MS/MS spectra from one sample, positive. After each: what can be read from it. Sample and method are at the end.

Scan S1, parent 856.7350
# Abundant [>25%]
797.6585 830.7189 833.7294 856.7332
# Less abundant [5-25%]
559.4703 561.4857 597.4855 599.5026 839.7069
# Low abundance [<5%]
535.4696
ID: Ion formula probably C54H98NO6+. Elutes at 9.9 min.

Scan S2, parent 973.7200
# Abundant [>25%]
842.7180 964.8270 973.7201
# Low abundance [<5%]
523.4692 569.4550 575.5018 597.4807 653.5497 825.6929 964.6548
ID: Composition C63H98NaO6+; not identified further. This ion alone may not settle the call. Elutes at 9.9 min.

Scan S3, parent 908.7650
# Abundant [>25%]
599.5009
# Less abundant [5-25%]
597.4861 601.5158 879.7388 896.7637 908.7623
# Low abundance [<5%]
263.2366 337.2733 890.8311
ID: Likely formula C58H98O6 ([M+NH4]+, ion C58H102NO6+). Estimated probability 0.76. Elutes at 10.1 min.
Assigned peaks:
- 597.4861 C39H65O4+
- 599.5009 C39H67O4+
- 601.5158 C39H69O4+
- 879.7388 C57H99O6+ (CH3N lost)
- 908.7623 C58H102NO6+ (precursor)

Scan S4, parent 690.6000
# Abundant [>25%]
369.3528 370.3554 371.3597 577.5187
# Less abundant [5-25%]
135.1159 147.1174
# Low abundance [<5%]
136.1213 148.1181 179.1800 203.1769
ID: Ion formula probably C43H80NO5+. Estimated probability 0.55. Elutes at 10.5 min.
Assigned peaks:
- 135.1159 C10H15+
- 147.1174 C11H15+
- 369.3528 C27H45+
- 577.5187 C37H69O4+

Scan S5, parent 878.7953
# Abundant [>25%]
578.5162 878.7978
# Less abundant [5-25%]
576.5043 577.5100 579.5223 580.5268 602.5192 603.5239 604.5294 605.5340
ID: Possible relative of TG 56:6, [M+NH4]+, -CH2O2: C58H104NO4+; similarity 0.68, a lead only. Elutes at 10.5 min.

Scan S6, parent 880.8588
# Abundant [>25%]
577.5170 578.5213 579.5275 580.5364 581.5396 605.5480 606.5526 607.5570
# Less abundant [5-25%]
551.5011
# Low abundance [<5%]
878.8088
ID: Ion formula probably C56H112NO5+. What was isolated is the M+2 isotope of that ion. Elutes at 10.9 min.

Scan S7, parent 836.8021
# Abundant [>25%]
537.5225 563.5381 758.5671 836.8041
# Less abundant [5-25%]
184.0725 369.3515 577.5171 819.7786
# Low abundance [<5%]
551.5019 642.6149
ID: Composition C53H106NO5+; not identified further. Class: Glycerolipids. A better scan would help confirm this. Estimated probability 0.95. Elutes at 11.0 min.
Assigned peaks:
- 184.0725 C9H12O4+•
- 369.3515 C27H45+
- 537.5225 C35H69O3+
- 563.5381 C37H71O3+
- 819.7786 C53H103O5+ (NH3 lost)
- 836.8041 C53H106NO5+ (precursor)

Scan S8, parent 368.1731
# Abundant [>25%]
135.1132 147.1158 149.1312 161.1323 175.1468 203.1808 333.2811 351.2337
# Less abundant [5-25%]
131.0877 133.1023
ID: By mass alone: 161.1323 C12H17+. Elutes at 11.1 min.

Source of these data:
Run type: pooled QC
Data set: Metabolomics Workbench ST000668 - GNPS - Diet manipulation on the lipidome
Repository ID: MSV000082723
